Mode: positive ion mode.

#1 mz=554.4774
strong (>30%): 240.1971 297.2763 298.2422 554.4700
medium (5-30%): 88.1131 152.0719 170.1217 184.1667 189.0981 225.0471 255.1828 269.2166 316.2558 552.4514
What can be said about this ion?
Small ions: 88.1131 C5H14N+. Retention time: 535 s.

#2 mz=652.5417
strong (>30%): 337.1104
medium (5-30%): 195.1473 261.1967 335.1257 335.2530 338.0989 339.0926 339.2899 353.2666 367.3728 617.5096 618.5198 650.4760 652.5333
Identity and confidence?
Neutral losses: H2O + NH3 to 617.5096. Retention time: 559 s.

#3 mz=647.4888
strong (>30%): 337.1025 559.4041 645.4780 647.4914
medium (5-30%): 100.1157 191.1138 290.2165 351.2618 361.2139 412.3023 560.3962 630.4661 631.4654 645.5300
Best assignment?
Neutral losses: NH3 to 630.4661. Retention time: 548 s.

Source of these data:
Source: Homo sapiens
Acquired on: maXis
Study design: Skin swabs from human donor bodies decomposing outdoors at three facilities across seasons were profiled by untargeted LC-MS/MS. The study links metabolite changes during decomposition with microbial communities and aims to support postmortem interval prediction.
Run details: treatment: decomposition of donor body outdoors; clinical group: deceased; method: reverse phase C18, positive ESI, maXis II; material: skin swab; extract: 80% methanol
Title: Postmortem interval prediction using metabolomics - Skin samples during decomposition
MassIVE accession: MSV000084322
